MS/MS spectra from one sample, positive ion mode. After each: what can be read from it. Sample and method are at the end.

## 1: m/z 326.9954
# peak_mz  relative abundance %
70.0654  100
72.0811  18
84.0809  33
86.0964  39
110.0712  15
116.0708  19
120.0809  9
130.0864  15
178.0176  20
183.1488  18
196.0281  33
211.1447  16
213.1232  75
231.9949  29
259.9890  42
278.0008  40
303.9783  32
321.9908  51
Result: Low-mass fragments fit 120.0809 C8H10N+, 116.0708 C5H10NO2+, 86.0964 C5H12N+, 84.0809 C5H10N+, 72.0811 C4H10N+, 70.0654 C4H8N+. Often a marker: 86.0964 (leucine or isoleucine immonium), 84.0809 (lysine or pipecolate immonium), 70.0654 (proline immonium); isomers are possible. tR 64 s.

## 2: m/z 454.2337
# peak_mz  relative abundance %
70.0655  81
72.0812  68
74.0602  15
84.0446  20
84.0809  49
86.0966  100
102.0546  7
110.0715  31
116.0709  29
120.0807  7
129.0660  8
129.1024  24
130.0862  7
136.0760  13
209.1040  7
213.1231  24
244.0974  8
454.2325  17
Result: Candidate ion formulas, none certain: C25H32N3O5+ 0.70; C22H36N3O5S+ 0.08. If right, neutral C25H31N3O5, [M+H]+. Under C25H32N3O5+: assigned ions: 244.0974 C14H14NO3+, 213.1231 C10H17N2O3+, 136.0760 C8H10NO+, 130.0862 C6H12NO2+, 129.1024 C6H13N2O+, 129.0660 C5H9N2O2+, 120.0807 C8H10N+, 116.0709 C5H10NO2+, 110.0715 C5H8N3+, 102.0546 C4H8NO2+, 86.0966 C5H12N+, 84.0809 C5H10N+, 84.0446 C4H6NO+, 74.0602 C3H8NO+, 72.0812 C4H10N+, 70.0655 C4H8N+. tR 110 s.

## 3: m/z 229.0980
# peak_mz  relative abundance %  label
70.0655  6  C4H8N+ (loss of C9H5NO2)
72.0811  4
84.0809  6
86.0965  9
93.0699  1
105.0698  4  C8H9+ (loss of C5H4N2O2)
107.0491  3  C7H7O+ (loss of C6H6N2O)
114.0664  1
116.0705  4
129.1023  6
130.0862  1
133.1013  3  C10H13+ (loss of C3N2O2)
146.0602  3
163.9409  1
183.0917  79  C12H11N2+ (loss of CH2O2)
184.0956  12
188.0704  5  C11H10NO2+ (loss of C2H3N)
229.0973  100  C13H13N2O2+ (precursor)
Result: Best ion formula, uncertain: C13H13N2O2+. Estimated probability 0.76. tR 112 s.
Chance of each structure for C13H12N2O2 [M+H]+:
- CC1=NC(C(=O)O)Cc2c1[nH]c1ccccc21 (0.32)
- other (0.68)

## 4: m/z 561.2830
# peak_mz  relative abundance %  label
70.0655  64  C4H8N+
72.0811  63  C4H10N+
74.0603  18  C3H8NO+
84.0446  42  C4H6NO+
84.0808  34  C5H10N+
86.0965  100  C5H12N+
101.0710  9  C4H9N2O+
102.0550  16  C4H8NO2+
110.0712  10  C5H8N3+
116.0705  23  C5H10NO2+
129.1017  29  C6H13N2O+
136.0755  10  C8H10NO+
148.0603  9  C5H10NO4+
187.1073  22  C8H15N2O3+
199.1809  9  C11H23N2O+
213.1236  16  C10H17N2O3+
229.1186  9
313.1150  10
Result: Ion C23H41N6O10+, likely [M+H]+ of C23H40N6O10; structure open. This scan alone may not settle the call. Estimated probability 0.77. tR 116 s.

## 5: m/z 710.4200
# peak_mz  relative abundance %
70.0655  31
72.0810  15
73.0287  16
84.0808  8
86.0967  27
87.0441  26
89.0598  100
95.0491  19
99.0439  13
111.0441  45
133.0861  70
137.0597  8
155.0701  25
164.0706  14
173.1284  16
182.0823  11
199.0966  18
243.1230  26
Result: Low-mass fragments fit 89.0598 C4H9O2+, 87.0441 C4H7O2+, 86.0967 C5H12N+, 84.0808 C5H10N+, 73.0287 C3H5O2+, 72.0810 C4H10N+, 70.0655 C4H8N+. Often a marker: 89.0598 (polyethylene glycol unit), 86.0967 (leucine or isoleucine immonium), 70.0655 (proline immonium); isomers are possible. tR 142 s.

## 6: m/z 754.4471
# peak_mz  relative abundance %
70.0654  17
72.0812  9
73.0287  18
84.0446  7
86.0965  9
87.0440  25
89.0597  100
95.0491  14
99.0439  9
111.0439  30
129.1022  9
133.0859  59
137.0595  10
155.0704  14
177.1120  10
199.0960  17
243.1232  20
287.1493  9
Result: Low-mass fragments fit 89.0597 C4H9O2+, 87.0440 C4H7O2+, 86.0965 C5H12N+, 84.0446 C4H6NO+, 73.0287 C3H5O2+, 72.0812 C4H10N+, 70.0654 C4H8N+. Often a marker: 89.0597 (polyethylene glycol unit), 70.0654 (proline immonium); isomers are possible. tR 146 s.

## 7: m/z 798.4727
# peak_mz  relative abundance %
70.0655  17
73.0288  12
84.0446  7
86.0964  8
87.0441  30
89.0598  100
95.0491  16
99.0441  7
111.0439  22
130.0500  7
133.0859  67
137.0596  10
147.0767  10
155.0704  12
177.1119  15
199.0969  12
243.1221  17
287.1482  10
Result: Low-mass fragments fit 130.0500 C5H8NO3+, 89.0598 C4H9O2+, 87.0441 C4H7O2+, 86.0964 C5H12N+, 84.0446 C4H6NO+, 73.0288 C3H5O2+, 70.0655 C4H8N+. Often a marker: 89.0598 (polyethylene glycol unit), 70.0655 (proline immonium); isomers are possible. tR 150 s.

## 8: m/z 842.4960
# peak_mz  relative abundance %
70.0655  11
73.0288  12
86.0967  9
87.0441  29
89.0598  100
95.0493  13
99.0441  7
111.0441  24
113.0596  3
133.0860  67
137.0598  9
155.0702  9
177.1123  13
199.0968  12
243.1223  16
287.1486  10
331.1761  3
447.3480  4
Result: Low-mass fragments fit 89.0598 C4H9O2+, 87.0441 C4H7O2+, 86.0967 C5H12N+, 73.0288 C3H5O2+, 70.0655 C4H8N+. Often a marker: 89.0598 (polyethylene glycol unit); isomers are possible. tR 154 s.

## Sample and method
Organism or sample type: Mus musculus
MS platform: Q Exactive
Study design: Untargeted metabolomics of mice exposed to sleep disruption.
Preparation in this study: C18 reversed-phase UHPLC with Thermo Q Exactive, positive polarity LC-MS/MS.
Treatment: sleep disruption (group not specified)
Method: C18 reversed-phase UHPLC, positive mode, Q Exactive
Strain: C57BL/6N
Project: ONR MouseStudy
